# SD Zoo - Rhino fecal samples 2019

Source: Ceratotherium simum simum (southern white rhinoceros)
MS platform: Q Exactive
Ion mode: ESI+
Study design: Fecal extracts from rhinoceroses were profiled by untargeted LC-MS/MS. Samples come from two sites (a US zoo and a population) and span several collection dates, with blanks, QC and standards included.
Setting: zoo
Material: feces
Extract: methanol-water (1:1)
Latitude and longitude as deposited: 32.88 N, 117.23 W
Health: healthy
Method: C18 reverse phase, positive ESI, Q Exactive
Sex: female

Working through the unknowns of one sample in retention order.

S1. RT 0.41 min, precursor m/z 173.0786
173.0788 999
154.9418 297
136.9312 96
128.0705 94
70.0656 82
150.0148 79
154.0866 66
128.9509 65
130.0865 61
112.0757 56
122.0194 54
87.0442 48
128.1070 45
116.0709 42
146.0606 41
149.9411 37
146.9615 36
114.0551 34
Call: Reads as inorganic or metal-containing ion. This scan alone may not settle the call. (p = 0.78)

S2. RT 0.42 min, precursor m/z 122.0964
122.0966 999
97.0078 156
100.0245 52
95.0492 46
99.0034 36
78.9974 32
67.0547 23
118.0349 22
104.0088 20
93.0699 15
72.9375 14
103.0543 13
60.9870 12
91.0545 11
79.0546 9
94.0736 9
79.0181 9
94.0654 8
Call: Composition C8H12N+; not identified further. This scan alone may not settle the call.

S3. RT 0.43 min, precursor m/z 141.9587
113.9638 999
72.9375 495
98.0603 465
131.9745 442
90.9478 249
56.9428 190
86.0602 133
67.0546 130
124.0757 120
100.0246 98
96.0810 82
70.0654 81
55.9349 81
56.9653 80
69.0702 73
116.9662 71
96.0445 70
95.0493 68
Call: Probably not a sample metabolite as such: iron adduct ion, FeC3H4NO2+. This scan alone may not settle the call. (p = 0.95)

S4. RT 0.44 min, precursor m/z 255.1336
255.1344 999 C12H19N2O4+ precursor
169.0977 176 C8H13N2O2+
237.1234 129 C12H17N2O3+
87.0442 91 C4H7O2+
101.0597 90 C5H9O2+
155.0813 87 C7H11N2O2+
150.0558 79 C8H8NO2+
172.9521 79
174.9917 78
139.0504 75 C6H7N2O2+
102.0554 74 C4H8NO2+
84.0812 71 C5H10N+
182.1191 70
236.9424 70
70.0655 67 C4H8N+
148.0651 53
119.9025 52
Call: Composition C12H19N2O4+; not identified further. This scan alone may not settle the call. (p = 0.93)

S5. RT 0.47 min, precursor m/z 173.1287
114.0915 999 C6H12NO+
131.1178 434 C6H15N2O+
154.9417 327
72.0810 195 C4H10N+
150.0146 155
173.1281 154 C8H17N2O2+ precursor
136.9313 115
128.1073 80 C7H14NO+
156.1018 79 C8H14NO2+
72.0448 74 C3H6NO+
154.0859 62
122.0187 58
112.0760 57 C6H10NO+
156.0478 56
115.0947 55
86.0966 54 C5H12N+
128.9510 52
86.0602 41 C4H8NO+
Call: C8H17N2O2+; most likely C8H16N2O2 as [M+H]+. No structure assigned. Class: Carboxylic acids and derivatives. (p = 0.89)

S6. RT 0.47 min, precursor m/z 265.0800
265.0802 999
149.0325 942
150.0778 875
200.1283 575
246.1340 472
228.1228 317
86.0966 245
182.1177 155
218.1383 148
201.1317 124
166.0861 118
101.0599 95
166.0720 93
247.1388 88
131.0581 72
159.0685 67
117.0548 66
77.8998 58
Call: [M+Na]+ of C10H14N2O5, probably Thymidine, Cc1cn(C2CC(O)C(CO)O2)c(=O)[nH]c1=O.

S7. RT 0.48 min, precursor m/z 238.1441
238.1442 999 C13H20NO3+ precursor
138.0914 418 C8H12NO+
120.0809 170 C8H10N+
101.0598 169 C5H9O2+
179.0702 108 C10H11O3+
55.0548 104 C4H7+
138.0551 89 C7H8NO2+
83.0493 77 C5H7O+
192.1021 64 C11H14NO2+
87.0439 58 C4H7O2+
152.1070 57 C9H14NO+
210.0211 57
219.1113 55
127.8961 49
57.8933 43
Call: C13H20NO3+; most likely C13H19NO3 as [M+H]+. No structure assigned. (p = 0.70).
Candidates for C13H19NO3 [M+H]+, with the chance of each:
- 7-Angelylretronecine, CC=C(C)C(=O)OC1CCN2CC=C(CO)C12: 38%
- CC=C(C)C(=O)OCC1=CCN2CCC(O)C12: 7%
- CC=C(C)C(=O)OCC1=CCN2CC(O)CC12: 6%
- CC=C(C)C(=O)OC1CC2C(CO)=CCN2C1: 5%
- other: 44%

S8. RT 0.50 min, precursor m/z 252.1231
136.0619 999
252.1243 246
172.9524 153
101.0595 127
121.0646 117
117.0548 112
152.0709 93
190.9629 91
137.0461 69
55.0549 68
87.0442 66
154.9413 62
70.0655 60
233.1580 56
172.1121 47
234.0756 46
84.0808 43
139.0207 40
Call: Composition C13H18NO4+; not identified further. This scan alone may not settle the call.

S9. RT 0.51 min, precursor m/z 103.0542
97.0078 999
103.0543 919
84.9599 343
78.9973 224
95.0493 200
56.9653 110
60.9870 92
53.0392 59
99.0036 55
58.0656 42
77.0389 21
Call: Composition C8H7+; not identified further. Possibly formed in the source. Some main peaks are unassigned, so the spectrum may be mixed.

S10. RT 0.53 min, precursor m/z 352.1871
112.0757 999 C6H10NO+
171.1131 273 C8H15N2O2+
129.1023 238 C6H13N2O+
70.0655 187 C4H8N+
352.1878 79 C17H26N3O5+ precursor
328.0480 63
210.2157 56
125.1034 53
107.0857 52 C8H11+
121.8959 46
57.0231 44
Call: Ion formula probably C17H26N3O5+. (p = 0.56)

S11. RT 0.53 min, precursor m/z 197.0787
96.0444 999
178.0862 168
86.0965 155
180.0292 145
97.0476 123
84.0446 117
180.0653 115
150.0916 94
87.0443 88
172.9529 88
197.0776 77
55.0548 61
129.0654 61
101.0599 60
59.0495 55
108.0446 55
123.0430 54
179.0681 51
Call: Fragments with one fitting formula: 101.0599 C5H9O2+, 87.0443 C4H7O2+, 59.0495 C3H7O+.

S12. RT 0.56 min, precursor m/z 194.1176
194.1176 999 C11H16NO2+ precursor
135.0442 501 C8H7O2+
188.9244 241
58.0657 146 C3H8N+
170.9136 75
89.0599 32
107.0493 25 C7H7O+
84.9597 20
136.0482 18
94.0655 16
62.0640 12
136.0150 11
Call: Tentatively (4-carboxyphenyl)methyl-trimethylazanium, C[N+](C)(C)Cc1ccc(C(=O)O)cc1 (C11H16NO2, [M]+). Class: Benzene and substituted derivatives. (p = 0.67).
Candidates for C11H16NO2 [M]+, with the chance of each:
- (4-carboxyphenyl)methyl-trimethylazanium, C[N+](C)(C)Cc1ccc(C(=O)O)cc1: 67%
- (3-carboxyphenyl)methyl-trimethylazanium, C[N+](C)(C)Cc1cccc(C(=O)O)c1: 3%
- other: 30%

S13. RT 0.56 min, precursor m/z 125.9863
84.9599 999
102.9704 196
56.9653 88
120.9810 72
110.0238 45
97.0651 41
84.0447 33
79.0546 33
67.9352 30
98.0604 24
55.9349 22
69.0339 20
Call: Probably not a sample metabolite as such: calcium adduct ion, CaC3H4NO2+. (p = 0.65)

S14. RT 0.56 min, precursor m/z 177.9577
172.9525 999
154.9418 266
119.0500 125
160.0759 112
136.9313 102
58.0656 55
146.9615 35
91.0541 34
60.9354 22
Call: Reads as inorganic or metal-containing ion. (p = 0.80)

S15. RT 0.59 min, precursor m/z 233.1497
74.0604 999 C3H8NO+
132.1020 245 C6H14NO2+
86.0966 205 C5H12N+
187.1436 157 C9H19N2O2+
233.1491 102 C10H21N2O4+ precursor
84.0446 59 C4H6NO+
56.0500 42 C3H6N+
58.0658 39
215.1378 38
190.2219 33
176.9384 31
174.1152 30
138.0689 29
189.1152 29
157.8616 27
Call: C10H21N2O4+; most likely C10H20N2O4 as [M+H]+. No structure assigned. (p = 0.99).
Candidates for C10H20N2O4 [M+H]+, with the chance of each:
- Threonylleucine, CC(C)CC(NC(=O)C(N)C(C)O)C(=O)O: 30%
- Thr-Ile, CCC(C)C(NC(=O)C(N)C(C)O)C(=O)O: 10%
- other: 60%
